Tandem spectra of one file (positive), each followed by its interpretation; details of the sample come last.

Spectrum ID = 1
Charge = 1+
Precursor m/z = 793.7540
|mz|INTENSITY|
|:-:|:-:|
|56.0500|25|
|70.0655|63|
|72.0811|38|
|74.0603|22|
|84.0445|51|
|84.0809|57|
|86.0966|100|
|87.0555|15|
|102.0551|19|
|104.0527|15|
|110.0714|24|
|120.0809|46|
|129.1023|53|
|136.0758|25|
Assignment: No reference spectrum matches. No confident formula. Fragments with one fitting formula: 136.0758 C8H10NO+, 129.1023 C6H13N2O+, 120.0809 C8H10N+, 110.0714 C5H8N3+, 102.0551 C4H8NO2+, 87.0555 C3H7N2O+, 86.0966 C5H12N+, 84.0809 C5H10N+, 84.0445 C4H6NO+, 74.0603 C3H8NO+, 72.0811 C4H10N+, 70.0655 C4H8N+, 56.0500 C3H6N+. tR 331 s.

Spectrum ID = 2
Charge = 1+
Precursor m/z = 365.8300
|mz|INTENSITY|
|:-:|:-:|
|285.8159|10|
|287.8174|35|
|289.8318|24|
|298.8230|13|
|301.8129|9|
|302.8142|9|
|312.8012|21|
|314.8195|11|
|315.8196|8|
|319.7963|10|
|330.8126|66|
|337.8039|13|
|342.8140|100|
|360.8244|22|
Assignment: Likely inorganic or metal-containing ion. (p = 0.80). tR 731 s.

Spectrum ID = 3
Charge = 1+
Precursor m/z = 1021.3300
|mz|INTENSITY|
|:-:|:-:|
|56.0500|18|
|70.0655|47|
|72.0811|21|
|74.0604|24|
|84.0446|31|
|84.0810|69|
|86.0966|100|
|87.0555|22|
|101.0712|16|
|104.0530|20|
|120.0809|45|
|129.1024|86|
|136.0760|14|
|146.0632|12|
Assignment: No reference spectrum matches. No confident formula. Fragments with one fitting formula: 136.0760 C8H10NO+, 129.1024 C6H13N2O+, 120.0809 C8H10N+, 101.0712 C4H9N2O+, 87.0555 C3H7N2O+, 86.0966 C5H12N+, 84.0810 C5H10N+, 84.0446 C4H6NO+, 74.0604 C3H8NO+, 72.0811 C4H10N+, 70.0655 C4H8N+, 56.0500 C3H6N+. tR 352 s.

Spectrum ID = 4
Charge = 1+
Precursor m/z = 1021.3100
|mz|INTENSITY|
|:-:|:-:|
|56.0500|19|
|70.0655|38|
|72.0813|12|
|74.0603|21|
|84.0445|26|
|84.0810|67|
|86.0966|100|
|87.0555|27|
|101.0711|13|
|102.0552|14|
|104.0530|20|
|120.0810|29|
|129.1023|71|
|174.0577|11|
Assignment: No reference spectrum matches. No confident formula. Fragments with one fitting formula: 129.1023 C6H13N2O+, 120.0810 C8H10N+, 102.0552 C4H8NO2+, 101.0711 C4H9N2O+, 87.0555 C3H7N2O+, 86.0966 C5H12N+, 84.0810 C5H10N+, 84.0445 C4H6NO+, 74.0603 C3H8NO+, 72.0813 C4H10N+, 70.0655 C4H8N+, 56.0500 C3H6N+. tR 722 s.

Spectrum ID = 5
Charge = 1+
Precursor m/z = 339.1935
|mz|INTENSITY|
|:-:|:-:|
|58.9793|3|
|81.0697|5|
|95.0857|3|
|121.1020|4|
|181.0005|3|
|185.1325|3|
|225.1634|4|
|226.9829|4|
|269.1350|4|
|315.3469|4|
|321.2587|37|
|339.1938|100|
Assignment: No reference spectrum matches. No confident formula. Fragments with one fitting formula: 95.0857 C7H11+, 81.0697 C6H9+. tR 337 s.

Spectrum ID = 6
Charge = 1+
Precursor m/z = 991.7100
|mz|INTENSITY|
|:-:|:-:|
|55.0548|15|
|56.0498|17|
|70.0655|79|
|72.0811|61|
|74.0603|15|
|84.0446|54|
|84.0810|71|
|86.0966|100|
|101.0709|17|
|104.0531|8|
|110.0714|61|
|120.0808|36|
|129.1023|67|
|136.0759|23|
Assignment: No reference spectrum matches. No confident formula. Fragments with one fitting formula: 136.0759 C8H10NO+, 129.1023 C6H13N2O+, 120.0808 C8H10N+, 110.0714 C5H8N3+, 101.0709 C4H9N2O+, 86.0966 C5H12N+, 84.0810 C5H10N+, 84.0446 C4H6NO+, 74.0603 C3H8NO+, 72.0811 C4H10N+, 70.0655 C4H8N+, 56.0498 C3H6N+, 55.0548 C4H7+. tR 327 s.

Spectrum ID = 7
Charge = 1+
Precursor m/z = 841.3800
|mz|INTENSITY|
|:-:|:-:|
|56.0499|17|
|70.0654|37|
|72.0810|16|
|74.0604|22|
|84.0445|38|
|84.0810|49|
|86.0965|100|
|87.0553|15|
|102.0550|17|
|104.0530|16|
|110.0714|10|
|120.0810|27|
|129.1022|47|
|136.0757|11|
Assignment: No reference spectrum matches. No confident formula. Fragments with one fitting formula: 136.0757 C8H10NO+, 129.1022 C6H13N2O+, 120.0810 C8H10N+, 110.0714 C5H8N3+, 102.0550 C4H8NO2+, 87.0553 C3H7N2O+, 86.0965 C5H12N+, 84.0810 C5H10N+, 84.0445 C4H6NO+, 74.0604 C3H8NO+, 72.0810 C4H10N+, 70.0654 C4H8N+, 56.0499 C3H6N+. tR 372 s.

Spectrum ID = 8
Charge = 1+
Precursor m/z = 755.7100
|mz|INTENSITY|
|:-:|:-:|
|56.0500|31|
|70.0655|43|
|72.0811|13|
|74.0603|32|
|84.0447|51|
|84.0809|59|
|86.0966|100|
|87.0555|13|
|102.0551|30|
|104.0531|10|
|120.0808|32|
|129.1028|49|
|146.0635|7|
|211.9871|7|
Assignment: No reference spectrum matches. No confident formula. Fragments with one fitting formula: 129.1028 C6H13N2O+, 120.0808 C8H10N+, 102.0551 C4H8NO2+, 87.0555 C3H7N2O+, 86.0966 C5H12N+, 84.0809 C5H10N+, 84.0447 C4H6NO+, 74.0603 C3H8NO+, 72.0811 C4H10N+, 70.0655 C4H8N+, 56.0500 C3H6N+. tR 721 s.

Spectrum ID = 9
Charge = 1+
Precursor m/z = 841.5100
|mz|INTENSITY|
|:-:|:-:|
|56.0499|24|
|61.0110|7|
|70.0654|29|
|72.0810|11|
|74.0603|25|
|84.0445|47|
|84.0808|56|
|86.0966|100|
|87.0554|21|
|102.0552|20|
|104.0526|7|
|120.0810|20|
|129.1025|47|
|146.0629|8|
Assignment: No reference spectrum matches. No confident formula. Fragments with one fitting formula: 129.1025 C6H13N2O+, 120.0810 C8H10N+, 102.0552 C4H8NO2+, 87.0554 C3H7N2O+, 86.0966 C5H12N+, 84.0808 C5H10N+, 84.0445 C4H6NO+, 74.0603 C3H8NO+, 72.0810 C4H10N+, 70.0654 C4H8N+, 56.0499 C3H6N+. tR 405 s.

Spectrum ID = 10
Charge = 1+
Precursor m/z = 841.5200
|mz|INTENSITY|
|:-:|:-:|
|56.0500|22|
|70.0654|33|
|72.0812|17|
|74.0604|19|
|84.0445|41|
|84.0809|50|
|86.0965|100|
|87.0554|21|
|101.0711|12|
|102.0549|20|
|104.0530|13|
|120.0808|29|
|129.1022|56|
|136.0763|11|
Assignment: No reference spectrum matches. No confident formula. Fragments with one fitting formula: 136.0763 C8H10NO+, 129.1022 C6H13N2O+, 120.0808 C8H10N+, 102.0549 C4H8NO2+, 101.0711 C4H9N2O+, 87.0554 C3H7N2O+, 86.0965 C5H12N+, 84.0809 C5H10N+, 84.0445 C4H6NO+, 74.0604 C3H8NO+, 72.0812 C4H10N+, 70.0654 C4H8N+, 56.0500 C3H6N+. tR 343 s.

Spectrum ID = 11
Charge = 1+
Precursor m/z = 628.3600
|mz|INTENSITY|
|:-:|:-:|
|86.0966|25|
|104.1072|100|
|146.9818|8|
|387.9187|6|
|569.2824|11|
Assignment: Tentatively the lipid PC 22:2;O (C30H56NO9P, [M+Na]+). (p = 0.55). tR 331 s.
Fragment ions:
  m/z 86.0966 C5H12N+
  m/z 104.1072 C5H14NO+
  m/z 146.9818 C2H5NaO4P+

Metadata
Sample origin: Mus musculus
Instrument: Q Exactive
Extract: methanol-water (1:1)
Method: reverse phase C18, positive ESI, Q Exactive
Title: ABX 3D Mouse Plates 1-16
